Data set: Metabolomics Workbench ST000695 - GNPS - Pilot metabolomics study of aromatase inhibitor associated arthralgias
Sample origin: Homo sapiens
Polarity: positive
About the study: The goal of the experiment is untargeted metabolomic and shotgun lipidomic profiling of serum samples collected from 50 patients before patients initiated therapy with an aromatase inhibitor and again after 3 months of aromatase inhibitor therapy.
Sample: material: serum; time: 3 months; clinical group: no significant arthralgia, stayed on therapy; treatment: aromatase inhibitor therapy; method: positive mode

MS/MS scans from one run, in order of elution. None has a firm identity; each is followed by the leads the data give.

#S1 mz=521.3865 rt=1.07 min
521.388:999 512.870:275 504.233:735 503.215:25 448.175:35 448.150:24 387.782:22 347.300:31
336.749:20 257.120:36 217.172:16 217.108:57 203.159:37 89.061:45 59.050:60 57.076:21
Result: By mass alone: 89.061 C4H9O2+, 59.050 C3H7O+. Formula: undetermined. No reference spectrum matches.

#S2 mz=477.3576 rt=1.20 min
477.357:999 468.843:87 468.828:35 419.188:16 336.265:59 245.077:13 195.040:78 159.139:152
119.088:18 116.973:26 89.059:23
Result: By mass alone: 159.139 C9H19O2+, 89.059 C4H9O2+. Formula: undetermined. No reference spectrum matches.

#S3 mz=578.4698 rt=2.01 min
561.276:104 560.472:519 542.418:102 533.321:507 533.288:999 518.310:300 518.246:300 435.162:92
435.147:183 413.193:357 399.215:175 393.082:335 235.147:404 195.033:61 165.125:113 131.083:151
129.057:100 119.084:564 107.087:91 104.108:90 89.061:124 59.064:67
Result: By mass alone: 107.087 C8H11+, 104.108 C5H14NO+, 89.061 C4H9O2+. Formula: undetermined. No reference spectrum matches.

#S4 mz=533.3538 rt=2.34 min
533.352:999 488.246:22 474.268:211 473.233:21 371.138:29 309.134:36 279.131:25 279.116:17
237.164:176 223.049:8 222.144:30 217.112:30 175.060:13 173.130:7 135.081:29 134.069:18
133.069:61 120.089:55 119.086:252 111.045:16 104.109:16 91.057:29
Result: By mass alone: 111.045 C6H7O2+, 104.109 C5H14NO+. Formula: undetermined. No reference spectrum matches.

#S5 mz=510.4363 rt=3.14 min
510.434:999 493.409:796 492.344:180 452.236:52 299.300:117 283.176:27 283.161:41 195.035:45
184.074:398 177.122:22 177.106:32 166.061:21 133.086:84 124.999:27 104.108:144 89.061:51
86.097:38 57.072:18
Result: By mass alone: 104.108 C5H14NO+, 89.061 C4H9O2+. Often a marker: 104.108 (choline); isomers are possible. Formula: undetermined. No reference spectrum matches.

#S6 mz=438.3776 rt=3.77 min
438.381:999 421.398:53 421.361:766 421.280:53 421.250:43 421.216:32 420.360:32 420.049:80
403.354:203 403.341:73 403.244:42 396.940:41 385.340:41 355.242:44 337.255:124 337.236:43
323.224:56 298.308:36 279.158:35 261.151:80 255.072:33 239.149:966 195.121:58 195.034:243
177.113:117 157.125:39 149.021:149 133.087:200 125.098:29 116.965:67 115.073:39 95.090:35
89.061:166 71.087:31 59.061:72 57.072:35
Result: Composition C23H52NO6+; not identified further. A better scan would help confirm this.

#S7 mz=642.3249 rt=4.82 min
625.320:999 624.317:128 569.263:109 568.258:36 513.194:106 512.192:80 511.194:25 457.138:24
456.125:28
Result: Neutral losses: H2O to 624.317. Formula: undetermined. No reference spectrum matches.

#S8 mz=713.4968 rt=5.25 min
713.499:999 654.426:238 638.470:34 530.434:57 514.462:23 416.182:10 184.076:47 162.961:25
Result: Neutral losses: C3H9N to 654.426, C2H5NO2 to 638.470. Formula: undetermined. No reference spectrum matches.

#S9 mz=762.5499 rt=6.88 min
760.144:75 186.077:197 185.076:472 184.073:999 [C5H15NO4P+] 125.000:34
Result: Ion formula probably C44H77NO7P+. Confidence 0.78.

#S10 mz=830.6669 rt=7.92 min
830.667:609 [C47H93NO8P+ precursor] 825.681:38 809.643:23 792.564:29 772.618:999 [C44H87NO7P+] 446.331:47 385.278:38 184.074:189 [C5H15NO4P+]
Result: Tentatively the lipid PC 39:1 (C47H92NO8P, [M+H]+). Confidence 0.68.

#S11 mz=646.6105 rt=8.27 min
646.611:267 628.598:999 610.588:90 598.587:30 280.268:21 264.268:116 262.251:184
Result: Composition C42H80NO3+; not identified further.

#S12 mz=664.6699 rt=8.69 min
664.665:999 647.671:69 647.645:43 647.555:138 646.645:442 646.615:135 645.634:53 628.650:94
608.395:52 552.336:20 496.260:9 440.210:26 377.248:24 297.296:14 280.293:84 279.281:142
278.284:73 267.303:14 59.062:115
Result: Neutral losses: 2 H2O to 628.650. By mass alone: 59.062 C2H7N2+. Formula: undetermined. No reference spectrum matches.

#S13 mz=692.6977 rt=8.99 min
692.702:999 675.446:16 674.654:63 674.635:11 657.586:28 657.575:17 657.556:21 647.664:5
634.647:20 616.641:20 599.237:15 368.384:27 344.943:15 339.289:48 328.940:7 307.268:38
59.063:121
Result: Ion formula probably C44H90N3O2+. This ion alone may not settle the call.

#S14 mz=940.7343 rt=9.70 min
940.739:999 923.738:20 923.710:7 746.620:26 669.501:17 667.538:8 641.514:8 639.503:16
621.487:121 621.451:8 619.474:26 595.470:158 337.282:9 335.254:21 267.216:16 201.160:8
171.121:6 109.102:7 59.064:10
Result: Formula: undetermined. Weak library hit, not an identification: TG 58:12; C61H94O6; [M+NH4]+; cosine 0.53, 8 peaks.

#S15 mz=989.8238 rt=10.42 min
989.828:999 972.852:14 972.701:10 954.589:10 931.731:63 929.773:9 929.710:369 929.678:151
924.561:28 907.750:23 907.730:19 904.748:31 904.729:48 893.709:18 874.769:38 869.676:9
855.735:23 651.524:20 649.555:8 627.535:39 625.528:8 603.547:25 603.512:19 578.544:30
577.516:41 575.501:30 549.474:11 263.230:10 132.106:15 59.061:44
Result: Ion formula probably C63H109N2O6+. This ion alone may not settle the call.

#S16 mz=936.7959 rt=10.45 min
936.796:999 [C60H106NO6+ precursor] 919.772:63 [C60H103O6+] 918.856:335 854.733:60 [C58H96NO3+] 651.532:33 [C43H71O4+] 649.519:52 [C43H69O4+] 639.553:8 639.523:13
637.521:25 [C42H69O4+] 637.499:22 632.636:8 627.529:24 625.522:38 [C41H69O4+] 625.503:25 623.496:33 615.528:45
614.619:52 [C42H80NO+] 603.535:61 [C39H71O4+] 591.531:184 [C38H71O4+] 589.529:43 577.520:27 [C37H69O4+] 575.497:11 341.310:9 339.290:12
327.290:9 311.238:16 [C22H31O+] 293.218:11 269.224:8 264.268:39 [C18H34N+] 201.166:8 80.051:17
Result: Composition C60H106NO6+; not identified further. Confidence 0.93.
